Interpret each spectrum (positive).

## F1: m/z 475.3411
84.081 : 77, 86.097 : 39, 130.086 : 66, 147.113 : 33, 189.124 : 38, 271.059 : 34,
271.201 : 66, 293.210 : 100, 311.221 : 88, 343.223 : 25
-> Low-mass fragments fit 147.113 C6H15N2O2+, 86.097 C5H12N+, 84.081 C5H10N+. Often a marker: 86.097 (leucine or isoleucine immonium), 84.081 (lysine or pipecolate immonium); isomers are possible. Observed at 181 s.

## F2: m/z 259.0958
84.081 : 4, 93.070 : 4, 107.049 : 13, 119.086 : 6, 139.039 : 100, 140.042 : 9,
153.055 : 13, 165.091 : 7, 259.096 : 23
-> C15H15O4+; most likely C15H14O4 as [M+H]+. No structure assigned. Estimated probability 0.86. Observed at 180 s.
Candidates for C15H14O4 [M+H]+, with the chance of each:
- 13% Apigeniflavan, Oc1ccc(C2CCc3c(O)cc(O)cc3O2)cc1
- 11% 5'-Hydroxyequol, Oc1ccc(C2COc3cc(O)cc(O)c3C2)cc1
- 76% none of these
Peak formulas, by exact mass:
- 259.096 C15H15O4+ (precursor)
- 153.055 C8H9O3+ (C7H6O lost)
- 139.039 C7H7O3+ (C8H8O lost)
- 119.086 C9H11+ (C6H4O4 lost)
- 107.049 C7H7O+ (C8H8O3 lost)
- 93.070 C7H9+ (C8H6O4 lost)

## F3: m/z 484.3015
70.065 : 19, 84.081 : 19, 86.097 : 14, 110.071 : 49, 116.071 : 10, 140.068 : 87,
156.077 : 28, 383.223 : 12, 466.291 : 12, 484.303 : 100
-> C24H42N3O7+; most likely C24H41N3O7 as [M+H]+. No structure assigned. Class: Carboxylic acids and derivatives. This scan alone may not settle the call. Estimated probability 0.75. Observed at 179 s.
Peak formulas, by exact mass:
- 484.303 C24H42N3O7+ (precursor)
- 466.291 C24H40N3O6+ (H2O lost)
- 156.077 C6H10N3O2+
- 116.071 C5H10NO2+
- 110.071 C5H8N3+
- 86.097 C5H12N+
- 84.081 C5H10N+
- 70.065 C4H8N+

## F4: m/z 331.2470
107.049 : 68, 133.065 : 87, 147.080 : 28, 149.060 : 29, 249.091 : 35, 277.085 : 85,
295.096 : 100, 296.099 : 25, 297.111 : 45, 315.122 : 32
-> Tentative composition C18H35O5+. Much of the strong signal is not assigned to this ion. Observed at 183 s.

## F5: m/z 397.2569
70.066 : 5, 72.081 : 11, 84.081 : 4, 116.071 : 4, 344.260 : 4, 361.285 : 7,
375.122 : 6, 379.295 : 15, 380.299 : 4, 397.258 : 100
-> Low-mass fragments fit 116.071 C5H10NO2+, 84.081 C5H10N+, 72.081 C4H10N+, 70.066 C4H8N+. Often a marker: 84.081 (lysine or pipecolate immonium), 70.066 (proline immonium); isomers are possible. Observed at 178 s.

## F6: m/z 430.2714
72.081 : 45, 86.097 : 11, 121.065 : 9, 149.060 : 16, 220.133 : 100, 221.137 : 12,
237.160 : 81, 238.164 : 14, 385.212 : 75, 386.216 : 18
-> Low-mass fragments fit 86.097 C5H12N+, 72.081 C4H10N+. Observed at 179 s.

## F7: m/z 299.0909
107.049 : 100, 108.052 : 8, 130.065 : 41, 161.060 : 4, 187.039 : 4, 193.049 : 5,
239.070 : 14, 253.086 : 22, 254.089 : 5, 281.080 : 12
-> C17H15O5+; most likely C17H14O5 as [M+H]+. No structure assigned. Estimated probability 0.90. Observed at 179 s.
Candidates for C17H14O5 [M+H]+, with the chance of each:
- 50% O=C1C=C(c2ccc(O)cc2O)C(Cc2ccc(O)cc2)O1
- 4% Eutypoid D, O=C1OCC(Cc2ccc(O)cc2)=C1c1cc(O)cc(O)c1
- 4% O=C(O)C=C1c2ccc(O)cc2OC1Cc1ccc(O)cc1
- 42% none of these
Peak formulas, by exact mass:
- 281.080 C17H13O4+ (H2O lost)
- 253.086 C16H13O3+ (CH2O2 lost)
- 239.070 C15H11O3+ (C2H4O2 lost)
- 193.049 C10H9O4+ (C7H6O lost)
- 187.039 C11H7O3+ (C6H8O2 lost)
- 161.060 C10H9O2+ (C7H6O3 lost)
- 107.049 C7H7O+ (C10H8O4 lost)

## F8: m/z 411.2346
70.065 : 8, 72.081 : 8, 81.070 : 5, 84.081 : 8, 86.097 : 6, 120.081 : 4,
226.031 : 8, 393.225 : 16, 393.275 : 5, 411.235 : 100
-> Neutral losses: H2O to 393.225. Low-mass fragments fit 120.081 C8H10N+, 86.097 C5H12N+, 84.081 C5H10N+, 81.070 C6H9+, 72.081 C4H10N+, 70.065 C4H8N+. Often a marker: 120.081 (phenylalanine immonium), 86.097 (leucine or isoleucine immonium), 84.081 (lysine or pipecolate immonium); isomers are possible. Tentative formulas, best first: C17H35N2O9+, score 0.45. Observed at 180 s.

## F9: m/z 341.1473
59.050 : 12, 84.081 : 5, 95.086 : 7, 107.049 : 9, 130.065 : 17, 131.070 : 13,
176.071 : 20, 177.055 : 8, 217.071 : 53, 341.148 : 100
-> Low-mass fragments fit 130.065 C9H8N+, 95.086 C7H11+, 84.081 C5H10N+, 59.050 C3H7O+. Often a marker: 130.065 (indole methylene); isomers are possible. Observed at 179 s.

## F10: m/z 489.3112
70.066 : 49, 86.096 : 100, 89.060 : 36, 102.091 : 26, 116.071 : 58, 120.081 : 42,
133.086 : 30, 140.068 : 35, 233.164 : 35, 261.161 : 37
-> Low-mass fragments fit 120.081 C8H10N+, 116.071 C5H10NO2+, 89.060 C4H9O2+, 86.096 C5H12N+, 70.066 C4H8N+. Often a marker: 120.081 (phenylalanine immonium), 89.060 (polyethylene glycol unit), 86.096 (leucine or isoleucine immonium); isomers are possible. Observed at 178 s.

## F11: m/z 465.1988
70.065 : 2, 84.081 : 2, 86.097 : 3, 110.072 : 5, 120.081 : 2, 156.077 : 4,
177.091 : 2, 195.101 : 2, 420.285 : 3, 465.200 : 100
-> C24H30N2NaO6+; most likely C24H30N2O6 as [M+Na]+. No structure assigned. Another ion of the same compound would help confirm this. Estimated probability 0.91. Observed at 182 s.
Peak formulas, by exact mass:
- 465.200 C24H30N2NaO6+ (precursor)
- 195.101 C11H15O3+
- 177.091 C11H13O2+
- 120.081 C8H10N+
- 86.097 C5H12N+
- 84.081 C5H10N+
- 70.065 C4H8N+

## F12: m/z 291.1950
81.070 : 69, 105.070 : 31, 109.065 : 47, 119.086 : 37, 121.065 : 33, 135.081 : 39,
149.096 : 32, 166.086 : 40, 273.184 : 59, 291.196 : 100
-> Neutral losses: H2O to 273.184. Low-mass fragments fit 119.086 C9H11+, 105.070 C8H9+, 81.070 C6H9+. Observed at 179 s.

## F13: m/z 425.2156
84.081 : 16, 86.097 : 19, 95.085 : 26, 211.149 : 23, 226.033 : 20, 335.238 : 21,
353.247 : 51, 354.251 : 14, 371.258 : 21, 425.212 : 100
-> Low-mass fragments fit 95.085 C7H11+, 86.097 C5H12N+, 84.081 C5H10N+. Often a marker: 86.097 (leucine or isoleucine immonium), 84.081 (lysine or pipecolate immonium); isomers are possible. Observed at 181 s.

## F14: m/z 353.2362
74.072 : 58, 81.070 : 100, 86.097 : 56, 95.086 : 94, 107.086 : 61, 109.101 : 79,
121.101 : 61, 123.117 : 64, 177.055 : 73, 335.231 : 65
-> Low-mass fragments fit 123.117 C9H15+, 109.101 C8H13+, 107.086 C8H11+, 95.086 C7H11+, 86.097 C5H12N+, 81.070 C6H9+, 74.072 C2H8N3+. Often a marker: 86.097 (leucine or isoleucine immonium); isomers are possible. Observed at 181 s.

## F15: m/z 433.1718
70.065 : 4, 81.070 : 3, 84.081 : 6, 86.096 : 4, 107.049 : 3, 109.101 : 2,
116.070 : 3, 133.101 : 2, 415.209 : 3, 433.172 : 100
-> Tentatively COc1cc(C=CC(=O)NCCCCNC(=O)C=Cc2ccc(O)cc2)ccc1O (C23H26N2O5, [M+Na]+). Class: Cinnamic acids and derivatives. Another ion of the same compound would help confirm this. Estimated probability 0.58. Observed at 183 s.
Peak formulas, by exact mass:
- 433.172 C23H26N2NaO5+ (precursor)
- 116.070 C5H10NO2+
- 109.101 C8H13+
- 107.049 C7H7O+
- 86.096 C5H12N+
- 84.081 C5H10N+
- 81.070 C6H9+
- 70.065 C4H8N+

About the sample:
Sample origin: Mus musculus
MS platform: Q Exactive
Study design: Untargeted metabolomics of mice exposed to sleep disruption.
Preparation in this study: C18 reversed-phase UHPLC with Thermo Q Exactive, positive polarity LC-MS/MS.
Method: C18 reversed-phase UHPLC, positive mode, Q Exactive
Strain: C57BL/6N
Treatment: sleep disruption (group not specified)
Dataset: ONR MouseStudy
Keywords: Sleep disruption
Repository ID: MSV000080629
